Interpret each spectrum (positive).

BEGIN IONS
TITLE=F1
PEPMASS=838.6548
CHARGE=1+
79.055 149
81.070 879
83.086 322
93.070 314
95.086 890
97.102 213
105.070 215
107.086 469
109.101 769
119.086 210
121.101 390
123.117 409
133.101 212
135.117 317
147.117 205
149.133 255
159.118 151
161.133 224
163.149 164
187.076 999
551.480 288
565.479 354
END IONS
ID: Small ions: 163.149 C12H19+, 161.133 C12H17+, 159.118 C12H15+, 149.133 C11H17+, 147.117 C11H15+, 135.117 C10H15+, 133.101 C10H13+, 123.117 C9H15+, 121.101 C9H13+, 119.086 C9H11+, 109.101 C8H13+, 107.086 C8H11+, 105.070 C8H9+, 97.102 C7H13+, 95.086 C7H11+, 93.070 C7H9+, 83.086 C6H11+, 81.070 C6H9+, 79.055 C6H7+. No formula scored well. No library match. Retention 7.0 min.

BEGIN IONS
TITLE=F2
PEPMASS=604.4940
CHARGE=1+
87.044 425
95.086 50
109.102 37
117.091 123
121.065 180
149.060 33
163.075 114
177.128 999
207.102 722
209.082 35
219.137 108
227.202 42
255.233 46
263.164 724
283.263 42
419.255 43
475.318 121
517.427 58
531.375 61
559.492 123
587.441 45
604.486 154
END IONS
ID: Ranked ion formulas (unconfirmed): C37H66NO5+ 0.83. If right, neutral C37H62O5, [M+NH4]+. Assuming C37H66NO5+: main product ions: 517.427 C33H57O4+, 283.263 C18H35O2+, 263.164 C16H23O3+, 255.233 C16H31O2+, 227.202 C14H27O2+, 219.137 C14H19O2+, 207.102 C12H15O3+, 177.128 C12H17O+, 163.075 C10H11O2+, 121.065 C8H9O+, 117.091 C6H13O2+, 95.086 C7H11+, 87.044 C4H7O2+. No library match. Retention 7.0 min.

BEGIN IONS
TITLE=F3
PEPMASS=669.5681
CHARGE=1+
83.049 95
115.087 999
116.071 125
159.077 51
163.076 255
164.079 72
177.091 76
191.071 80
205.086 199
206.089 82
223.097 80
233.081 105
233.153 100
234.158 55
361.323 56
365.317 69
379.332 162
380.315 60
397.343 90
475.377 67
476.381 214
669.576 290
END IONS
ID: Small ions: 116.071 C5H10NO2+, 115.087 C5H11N2O+. No formula scored well. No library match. Retention 7.3 min.

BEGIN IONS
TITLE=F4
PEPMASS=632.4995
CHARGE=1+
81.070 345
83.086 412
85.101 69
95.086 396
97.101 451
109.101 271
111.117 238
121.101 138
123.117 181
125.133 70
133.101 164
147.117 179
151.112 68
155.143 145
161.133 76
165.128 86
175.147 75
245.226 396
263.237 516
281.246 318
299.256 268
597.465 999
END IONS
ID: Small ions: 165.128 C11H17O+, 161.133 C12H17+, 147.117 C11H15+, 133.101 C10H13+, 125.133 C9H17+, 123.117 C9H15+, 121.101 C9H13+, 111.117 C8H15+, 109.101 C8H13+, 97.101 C7H13+, 95.086 C7H11+, 85.101 C6H13+, 83.086 C6H11+, 81.070 C6H9+. No formula scored well. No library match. Retention 7.3 min.

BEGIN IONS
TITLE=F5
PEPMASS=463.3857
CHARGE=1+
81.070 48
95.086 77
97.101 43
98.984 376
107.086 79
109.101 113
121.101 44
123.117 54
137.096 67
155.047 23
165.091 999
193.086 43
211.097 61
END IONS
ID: Small ions: 137.096 C9H13O+, 123.117 C9H15+, 109.101 C8H13+, 107.086 C8H11+, 95.086 C7H11+. No formula scored well. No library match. Retention 7.3 min.

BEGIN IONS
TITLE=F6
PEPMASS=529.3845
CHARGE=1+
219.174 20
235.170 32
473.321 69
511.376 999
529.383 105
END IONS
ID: Neutral losses: H2O to 511.376. Ranked ion formulas (unconfirmed): C28H53N2O7+ 0.86. If right, neutral C28H52N2O7, [M+H]+. Assuming C28H53N2O7+: fragment formulas: 511.376 C28H51N2O6+, 473.321 C24H45N2O7+. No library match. Retention 7.4 min.

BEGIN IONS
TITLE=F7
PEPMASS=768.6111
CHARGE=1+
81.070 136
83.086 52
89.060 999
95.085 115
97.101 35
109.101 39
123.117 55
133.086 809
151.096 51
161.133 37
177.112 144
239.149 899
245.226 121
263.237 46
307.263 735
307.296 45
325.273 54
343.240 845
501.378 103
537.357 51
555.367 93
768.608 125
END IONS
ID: Small ions: 123.117 C9H15+, 95.085 C7H11+, 89.060 C4H9O2+, 83.086 C6H11+, 81.070 C6H9+. Commonly read as 89.060 (polyethylene glycol unit), though other structures fit. No formula scored well. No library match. Retention 7.5 min.

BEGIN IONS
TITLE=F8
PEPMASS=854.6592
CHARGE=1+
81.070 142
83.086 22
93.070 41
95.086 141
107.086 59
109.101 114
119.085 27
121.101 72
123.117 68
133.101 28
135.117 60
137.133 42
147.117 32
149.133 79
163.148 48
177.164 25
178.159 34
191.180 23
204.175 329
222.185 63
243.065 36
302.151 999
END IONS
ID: Small ions: 149.133 C11H17+, 135.117 C10H15+, 123.117 C9H15+, 121.101 C9H13+, 109.101 C8H13+, 107.086 C8H11+, 95.086 C7H11+, 81.070 C6H9+. No formula scored well. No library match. Retention 7.7 min.

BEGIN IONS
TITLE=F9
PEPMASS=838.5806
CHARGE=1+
81.034 257 C5H5O+
81.070 86 C6H9+
83.086 122 C6H11+
85.101 57 C6H13+
95.086 131 C7H11+
97.101 112 C7H13+
109.101 92 C8H13+
111.117 44 C8H15+
123.117 47 C9H15+
124.076 288
137.133 32
142.087 145
160.097 35
162.128 107 C11H16N+
204.174 94 C14H22N+
222.053 59 C7H13NO5P+
260.105 310 C11H19NO4P+
302.151 421 C14H25NO4P+
327.290 94 C20H39O3+
581.514 999 C36H69O5+
595.533 56
802.557 39
END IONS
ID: Ion formula probably C43H85NO12P+. Confidence 0.58. Retention 7.7 min.

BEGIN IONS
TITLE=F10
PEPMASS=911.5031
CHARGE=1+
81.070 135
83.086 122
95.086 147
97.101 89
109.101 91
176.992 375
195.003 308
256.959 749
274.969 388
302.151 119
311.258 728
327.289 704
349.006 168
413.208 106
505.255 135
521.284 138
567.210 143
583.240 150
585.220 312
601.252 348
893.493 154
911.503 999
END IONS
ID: Neutral losses: H2O to 893.493. Small ions: 109.101 C8H13+, 97.101 C7H13+, 95.086 C7H11+, 83.086 C6H11+, 81.070 C6H9+. No formula scored well. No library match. Retention 7.7 min.

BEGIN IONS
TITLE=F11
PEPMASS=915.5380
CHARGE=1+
79.055 31
81.070 85 C6H9+
83.086 74 C6H11+
93.070 42 C7H9+
95.086 117 C7H11+
97.101 61 C7H13+
107.086 33
109.101 56 C8H13+
121.101 76 C9H13+
123.117 32
135.117 72 C10H15+
155.011 85 C3H8O5P+
325.274 999 C20H37O3+
339.290 923 C21H39O3+
461.265 36
475.285 29
END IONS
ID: Ion formula probably C44H85O15P2+. Confidence 0.67. Retention 7.7 min.
Structure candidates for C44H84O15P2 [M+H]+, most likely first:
CCCCCCCC=CCCCCCCCC(=O)OCC(O)COP(=O)(O)OCC(O)COP(=O)(O)OCC(O)COC(=O)CCCCCCCC=CCCCCCCCC (in silico), p=0.20
none of these, p=0.80

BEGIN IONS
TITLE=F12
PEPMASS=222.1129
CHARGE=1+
91.054 128 C7H7+
100.890 11
111.968 251
119.049 373 C8H7O+
129.979 60
134.096 17 C9H12N+ (C3H4O3 lost)
135.044 124 C8H7O2+ (C4H9NO lost)
139.963 167
153.980 57
154.988 14
157.974 181
163.039 207 C9H7O3+ (C3H9N lost)
175.962 26
178.123 410 C11H16NO+ (CO2 lost)
194.904 11
198.977 63
203.052 14
216.938 14
222.113 999 C12H16NO3+ precursor
END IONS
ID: Ion C12H16NO3+, likely [M+H]+ of C12H15NO3; structure open. Confidence 0.89. Retention 8.0 min.

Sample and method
Species: Amycolatopsis
MS platform: Q-Exactive
Preparation in this study: Cell culture extracts analysed by LC-MS/MS on a Q-Exactive instrument.
Study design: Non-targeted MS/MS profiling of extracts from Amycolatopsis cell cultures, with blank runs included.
Method: Q-Exactive LC-MS/MS
Material: cell culture extract
Study: Amycolatopsis Extracts
Keywords: Amycolatopsis, LC-MS/MS, extracts
